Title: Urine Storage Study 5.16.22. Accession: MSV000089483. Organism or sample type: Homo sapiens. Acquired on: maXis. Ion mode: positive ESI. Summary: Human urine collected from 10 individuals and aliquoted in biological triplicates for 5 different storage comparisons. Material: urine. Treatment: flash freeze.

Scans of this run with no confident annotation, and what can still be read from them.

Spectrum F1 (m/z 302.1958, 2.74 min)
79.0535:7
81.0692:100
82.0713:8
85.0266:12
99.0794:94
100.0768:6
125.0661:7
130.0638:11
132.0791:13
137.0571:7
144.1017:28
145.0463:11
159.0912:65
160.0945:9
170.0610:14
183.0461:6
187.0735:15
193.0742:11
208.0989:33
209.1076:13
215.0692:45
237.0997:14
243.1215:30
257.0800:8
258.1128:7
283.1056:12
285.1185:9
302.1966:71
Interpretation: Ion C15H28NO5+, likely [M+H]+ of C15H27NO5; structure open. A better scan would help confirm this. Estimated probability 0.87.
Assigned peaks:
  302.1966: C15H28NO5+ (precursor)
  243.1215: C12H19O5+ (C3H9N lost)
  144.1017: C7H14NO2+
  132.0791: C9H10N+
  130.0638: C9H8N+
  99.0794: C6H11O+
  85.0266: C4H5O2+
  81.0692: C6H9+
  79.0535: C6H7+
Chance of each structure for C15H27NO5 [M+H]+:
  CC1CCCC(CC(=O)OC(CC(=O)[O-])C[N+](C)(C)C)O1 (in silico): 11%
  CCC1CCC(CC(=O)OC(CC(=O)[O-])C[N+](C)(C)C)O1 (in silico): 3%
  none of these: 86%

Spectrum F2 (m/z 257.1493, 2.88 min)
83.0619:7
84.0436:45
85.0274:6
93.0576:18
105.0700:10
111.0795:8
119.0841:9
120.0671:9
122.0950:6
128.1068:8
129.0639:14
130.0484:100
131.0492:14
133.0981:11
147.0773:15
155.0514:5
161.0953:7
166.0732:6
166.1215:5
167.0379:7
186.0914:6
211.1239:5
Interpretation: Tentative composition C12H21N2O4+. Estimated probability 0.60.
Assigned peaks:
  186.0914: C12H12NO+ (H9NO3 lost)
  166.1215: C10H16NO+ (C2H5NO3 lost)
  161.0953: C11H13O+ (CH8N2O3 lost)
  130.0484: C5H8NO3+
  129.0639: C5H9N2O2+
  128.1068: C7H14NO+
  122.0950: C8H12N+
  119.0841: C9H11+
  111.0795: C7H11O+
  105.0700: C8H9+
  85.0274: C4H5O2+
  84.0436: C4H6NO+
Chance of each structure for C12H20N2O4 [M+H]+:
  5-amino-2-(hept-2-enoylamino)-5-oxopentanoic acid, CCCCC=CC(=O)NC(CCC(N)=O)C(=O)O (in silico): 11%
  N(2)-[(2E)-3-methylhex-2-enoyl]-glutamine, CCCC(C)=CC(=O)NC(CCC(N)=O)C(=O)O: 4%
  none of these: 85%

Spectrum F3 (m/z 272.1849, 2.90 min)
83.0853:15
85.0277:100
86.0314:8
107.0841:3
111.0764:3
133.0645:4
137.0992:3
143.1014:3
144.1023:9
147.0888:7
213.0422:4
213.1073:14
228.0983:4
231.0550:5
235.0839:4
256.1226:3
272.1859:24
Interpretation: Ion formula C14H26NO4+; adduct and structure open. A better scan would help confirm this. Estimated probability 0.97.
Assigned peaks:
  272.1859: C14H26NO4+ (precursor)
  85.0277: C4H5O2+
  83.0853: C6H11+

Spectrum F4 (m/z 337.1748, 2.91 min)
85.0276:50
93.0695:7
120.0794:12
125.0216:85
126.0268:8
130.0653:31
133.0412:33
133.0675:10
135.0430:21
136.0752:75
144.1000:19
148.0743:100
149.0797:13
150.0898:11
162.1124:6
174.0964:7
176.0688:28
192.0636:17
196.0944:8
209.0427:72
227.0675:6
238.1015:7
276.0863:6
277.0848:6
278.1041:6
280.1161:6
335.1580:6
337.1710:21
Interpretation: Tentative composition C17H25N2O5+. Estimated probability 0.59.
Assigned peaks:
  337.1710: C17H25N2O5+ (precursor)
  280.1161: C14H18NO5+ (C3H7N lost)
  227.0675: C14H11O3+
  209.0427: C10H9O5+
  196.0944: C10H14NO3+
  192.0636: C10H10NO3+
  176.0688: C10H10NO2+
  162.1124: C7H16NO3+
  150.0898: C9H12NO+
  148.0743: C9H10NO+
  144.1000: C7H14NO2+
  136.0752: C8H10NO+
  135.0430: C8H7O2+
  130.0653: C9H8N+
  125.0216: C6H5O3+
  120.0794: C8H10N+
  93.0695: C7H9+
  85.0276: C4H5O2+

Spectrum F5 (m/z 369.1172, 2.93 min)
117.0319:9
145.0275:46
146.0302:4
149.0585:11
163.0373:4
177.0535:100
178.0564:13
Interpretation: [M+H]+ of C17H20O9; best candidate, uncertain: 3-O-Feruloylquinic acid, COc1cc(C=CC(=O)OC2CC(O)(C(=O)O)CC(O)C2O)ccc1O. Likely class: Organooxygen compounds. Estimated probability 0.69.
Assigned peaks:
  177.0535: C10H9O3+
  163.0373: C9H7O3+
  149.0585: C9H9O2+
  145.0275: C9H5O2+
  117.0319: C8H5O+
Chance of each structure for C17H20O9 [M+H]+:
  3-O-Feruloylquinic acid, COc1cc(C=CC(=O)OC2CC(O)(C(=O)O)CC(O)C2O)ccc1O: 69%
  COc1ccc(C=CC(=O)OC2CC(O)(C(=O)O)CC(O)C2O)cc1O: 8%
  4-Feruloylquinic acid, COc1cc(C=CC(=O)OC2C(O)CC(O)(C(=O)O)CC2O)ccc1O: 4%
  none of these: 19%

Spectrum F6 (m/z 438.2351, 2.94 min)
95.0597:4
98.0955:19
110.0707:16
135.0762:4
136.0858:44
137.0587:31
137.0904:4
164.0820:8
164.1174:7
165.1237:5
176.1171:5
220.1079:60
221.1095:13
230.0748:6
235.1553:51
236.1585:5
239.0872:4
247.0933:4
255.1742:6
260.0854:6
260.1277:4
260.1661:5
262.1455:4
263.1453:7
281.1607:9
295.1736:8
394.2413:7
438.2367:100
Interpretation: Mass differences fit CO2 to 394.2413, C8H13NO5 to 235.1553. Small ions: 98.0955 C6H12N+, 95.0597 C5H7N2+.

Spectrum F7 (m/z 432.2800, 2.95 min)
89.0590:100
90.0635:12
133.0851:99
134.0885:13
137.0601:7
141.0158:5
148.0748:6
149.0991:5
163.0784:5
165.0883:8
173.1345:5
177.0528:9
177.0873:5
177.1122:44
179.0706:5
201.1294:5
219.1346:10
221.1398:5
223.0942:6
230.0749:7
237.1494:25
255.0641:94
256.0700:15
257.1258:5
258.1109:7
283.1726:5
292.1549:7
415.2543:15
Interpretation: Ion formula C18H42NO10+; adduct and structure open. A better scan would help confirm this. Estimated probability 0.90.
Assigned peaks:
  415.2543: C18H39O10+ (NH3 lost)
  283.1726: C12H27O7+
  223.0942: C12H15O4+
  219.1346: C14H19O2+
  177.1122: C8H17O4+
  177.0528: C10H9O3+
  165.0883: C10H13O2+
  141.0158: C6H5O4+
  137.0601: C8H9O2+
  133.0851: C6H13O3+
  89.0590: C4H9O2+

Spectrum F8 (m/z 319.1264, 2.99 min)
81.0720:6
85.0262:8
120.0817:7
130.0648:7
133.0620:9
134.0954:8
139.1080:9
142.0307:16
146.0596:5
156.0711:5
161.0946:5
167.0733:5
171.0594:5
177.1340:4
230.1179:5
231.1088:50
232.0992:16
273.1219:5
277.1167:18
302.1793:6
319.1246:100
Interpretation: Ion C14H20N2NaO5+, likely [M+Na]+ of C14H20N2O5; structure open. This ion alone may not settle the call. Estimated probability 0.72.
Assigned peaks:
  319.1246: C14H20N2NaO5+ (precursor)
  277.1167: C14H17N2O4+ (H3NaO lost)
  231.1088: C11H16N2NaO2+ (C3H4O3 lost)
  161.0946: C11H13O+
  146.0596: C9H8NO+
  139.1080: C7H16NaO+
  134.0954: C9H12N+
  133.0620: C7H10NaO+
  130.0648: C9H8N+
  85.0262: C2H6NaO2+

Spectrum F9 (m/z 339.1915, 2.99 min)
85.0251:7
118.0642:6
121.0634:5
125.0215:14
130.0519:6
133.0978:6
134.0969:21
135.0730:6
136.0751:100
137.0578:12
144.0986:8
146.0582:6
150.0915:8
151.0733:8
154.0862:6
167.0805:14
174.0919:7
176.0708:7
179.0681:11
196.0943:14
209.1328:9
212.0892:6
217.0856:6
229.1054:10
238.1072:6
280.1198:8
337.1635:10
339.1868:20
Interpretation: Small ions: 154.0862 C8H12NO2+, 118.0642 C8H8N+.

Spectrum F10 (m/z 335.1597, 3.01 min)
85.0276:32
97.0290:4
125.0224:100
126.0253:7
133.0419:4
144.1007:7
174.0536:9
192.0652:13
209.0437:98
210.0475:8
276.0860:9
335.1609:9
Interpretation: Tentative composition C17H23N2O5+. Estimated probability 0.61.
Assigned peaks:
  335.1609: C17H23N2O5+ (precursor)
  276.0860: C14H14NO5+ (C3H9N lost)
  209.0437: C10H9O5+
  192.0652: C10H10NO3+
  174.0536: C10H8NO2+
  144.1007: C7H14NO2+
  125.0224: C6H5O3+
  97.0290: C5H5O2+
  85.0276: C4H5O2+
Chance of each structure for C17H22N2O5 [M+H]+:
  C[N+](C)(C)CC(CC(=O)[O-])OC(=O)c1ccc(Cn2cccc2)o1 (in silico): 16%
  none of these: 84%

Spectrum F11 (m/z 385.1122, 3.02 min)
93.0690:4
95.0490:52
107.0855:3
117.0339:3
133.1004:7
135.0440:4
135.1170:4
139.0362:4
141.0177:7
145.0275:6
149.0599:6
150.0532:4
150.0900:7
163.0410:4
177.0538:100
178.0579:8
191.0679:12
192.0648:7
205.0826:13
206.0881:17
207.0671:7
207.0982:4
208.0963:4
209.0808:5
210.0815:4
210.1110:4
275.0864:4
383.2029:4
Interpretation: Ion C17H21O10+, likely [M+H]+ of C17H20O10; structure open. Estimated probability 0.89.
Assigned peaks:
  209.0808: C11H13O4+
  205.0826: C12H13O3+
  191.0679: C11H11O3+
  177.0538: C10H9O3+
  149.0599: C9H9O2+
  145.0275: C9H5O2+
  141.0177: C6H5O4+
  135.1170: C10H15+
  133.1004: C10H13+
  95.0490: C6H7O+

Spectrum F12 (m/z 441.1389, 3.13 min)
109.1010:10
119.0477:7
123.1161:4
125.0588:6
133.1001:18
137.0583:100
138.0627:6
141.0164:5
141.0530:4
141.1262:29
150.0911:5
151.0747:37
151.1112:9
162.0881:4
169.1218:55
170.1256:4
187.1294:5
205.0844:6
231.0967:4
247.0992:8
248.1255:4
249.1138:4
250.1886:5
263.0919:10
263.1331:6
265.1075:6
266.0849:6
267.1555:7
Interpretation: Tentative composition C20H25O11+. A better scan would help confirm this. Estimated probability 0.68.
Assigned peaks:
  205.0844: C12H13O3+
  169.1218: C10H17O2+
  151.1112: C10H15O+
  151.0747: C9H11O2+
  141.1262: C9H17O+
  141.0530: C7H9O3+
  141.0164: C6H5O4+
  137.0583: C8H9O2+
  133.1001: C10H13+
  125.0588: C7H9O2+
  119.0477: C8H7O+
  109.1010: C8H13+

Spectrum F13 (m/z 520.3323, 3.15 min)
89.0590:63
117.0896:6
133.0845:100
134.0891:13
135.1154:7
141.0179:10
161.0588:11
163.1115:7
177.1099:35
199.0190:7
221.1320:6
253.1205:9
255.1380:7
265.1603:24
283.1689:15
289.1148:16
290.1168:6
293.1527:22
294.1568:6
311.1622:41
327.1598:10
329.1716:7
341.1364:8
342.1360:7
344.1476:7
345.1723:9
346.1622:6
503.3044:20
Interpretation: Likely undecaethylene glycol, OCCOCCOCCOCCOCCOCCOCCOCCOCCOCCOCCO (C22H46O12, [M+NH4]+). Estimated probability 0.85.
Assigned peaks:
  503.3044: C22H47O12+ (NH3 lost)
  345.1723: C13H29O10+
  283.1689: C19H23O2+
  265.1603: C12H25O6+
  255.1380: C17H19O2+
  253.1205: C17H17O2+
  221.1320: C17H17+
  177.1099: C8H17O4+
  163.1115: C11H15O+
  161.0588: C10H9O2+
  141.0179: C6H5O4+
  135.1154: C10H15+
  133.0845: C6H13O3+
  117.0896: C6H13O2+
  89.0590: C4H9O2+
Chance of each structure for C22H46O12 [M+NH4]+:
  undecaethylene glycol, OCCOCCOCCOCCOCCOCCOCCOCCOCCOCCOCCO: 85%
  CCOC(O)COCCOCCOCCOCCOCCOCCOCCOCCOCCO: 4%
  none of these: 11%

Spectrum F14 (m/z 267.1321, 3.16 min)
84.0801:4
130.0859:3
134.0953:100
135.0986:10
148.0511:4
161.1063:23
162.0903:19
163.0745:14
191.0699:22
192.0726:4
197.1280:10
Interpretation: Tentative composition C13H19N2O4+. The call may need more than this one scan. Estimated probability 0.81.
Assigned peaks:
  197.1280: C10H17N2O2+ (C3H2O2 lost)
  191.0699: C11H11O3+ (C2H8N2O lost)
  163.0745: C10H11O2+
  162.0903: C10H12NO+
  161.1063: C10H13N2+
  134.0953: C9H12N+
  84.0801: C5H10N+
Chance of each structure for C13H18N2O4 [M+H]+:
  COC(=O)c1cc(NC(CC(C)C)C(=O)O)ccn1: 14%
  COC(=O)c1ccc(NC(CC(C)C)C(=O)O)cn1 (in silico): 12%
  none of these: 74%

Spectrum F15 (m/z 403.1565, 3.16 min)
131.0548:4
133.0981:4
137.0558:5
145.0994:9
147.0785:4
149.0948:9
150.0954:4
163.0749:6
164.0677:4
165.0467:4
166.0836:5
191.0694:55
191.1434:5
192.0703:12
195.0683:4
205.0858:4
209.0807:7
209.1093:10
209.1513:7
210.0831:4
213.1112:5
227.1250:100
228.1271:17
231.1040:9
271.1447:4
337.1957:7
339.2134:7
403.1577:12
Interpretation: Ion formula C16H28NaO10+; adduct and structure open. A better scan would help confirm this. Estimated probability 0.93.
Assigned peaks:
  403.1577: C16H28NaO10+ (precursor)
  213.1112: C11H17O4+
  209.0807: C11H13O4+
  205.0858: C12H13O3+
  191.0694: C11H11O3+
  163.0749: C10H11O2+
  149.0948: C10H13O+
  145.0994: C11H13+
  137.0558: C6H10NaO2+

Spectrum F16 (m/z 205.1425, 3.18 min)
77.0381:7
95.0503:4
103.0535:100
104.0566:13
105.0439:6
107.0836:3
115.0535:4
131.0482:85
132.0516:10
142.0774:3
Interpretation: Ion C10H21O4+, likely [M+H]+ of C10H20O4; structure open. Estimated probability 0.72.
Assigned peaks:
  103.0535: C8H7+
  77.0381: C6H5+

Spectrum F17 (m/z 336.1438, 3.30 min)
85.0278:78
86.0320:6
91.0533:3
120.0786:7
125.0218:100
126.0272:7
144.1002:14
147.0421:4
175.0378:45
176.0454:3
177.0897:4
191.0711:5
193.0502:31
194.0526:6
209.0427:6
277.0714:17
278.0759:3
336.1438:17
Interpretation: Ion C17H22NO6+, likely [M+H]+ of C17H21NO6; structure open. Estimated probability 0.79.
Assigned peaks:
  336.1438: C17H22NO6+ (precursor)
  209.0427: C10H9O5+
  175.0378: C10H7O3+
  147.0421: C9H7O2+
  144.1002: C7H14NO2+
  125.0218: C6H5O3+
  120.0786: C8H10N+
  85.0278: C4H5O2+
Chance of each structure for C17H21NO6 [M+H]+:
  C[N+](C)(C)CC(CC(=O)[O-])OC(=O)c1ccc(Cc2ccco2)o1 (in silico): 17%
  C[N+](C)(C)CC(CC(=O)[O-])OC(=O)C=CC=CC(=O)c1ccco1 (in silico): 3%
  none of these: 80%

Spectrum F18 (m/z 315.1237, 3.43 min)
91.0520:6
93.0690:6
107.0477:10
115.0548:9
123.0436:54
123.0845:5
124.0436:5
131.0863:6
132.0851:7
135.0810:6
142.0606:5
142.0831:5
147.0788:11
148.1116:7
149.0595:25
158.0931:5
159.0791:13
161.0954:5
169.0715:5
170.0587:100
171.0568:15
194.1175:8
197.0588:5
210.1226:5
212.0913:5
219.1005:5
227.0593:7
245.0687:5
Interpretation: Tentative composition C18H19O5+. The call may need more than this one scan.

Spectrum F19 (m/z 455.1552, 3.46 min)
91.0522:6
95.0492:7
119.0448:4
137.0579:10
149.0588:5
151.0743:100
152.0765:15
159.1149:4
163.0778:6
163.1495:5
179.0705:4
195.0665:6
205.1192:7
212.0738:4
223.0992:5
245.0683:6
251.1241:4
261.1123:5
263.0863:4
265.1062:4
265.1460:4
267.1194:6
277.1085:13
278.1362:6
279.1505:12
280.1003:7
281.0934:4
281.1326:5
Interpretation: Ion C22H24ClN6O3+, likely [M+H]+ of C22H23ClN6O3; structure open. A better scan would help confirm this. Estimated probability 0.71.
Assigned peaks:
  281.1326: C11H17N6O3+
  223.0992: C12H16ClN2+
  159.1149: C12H15+
  95.0492: C6H7O+
  91.0522: C7H7+
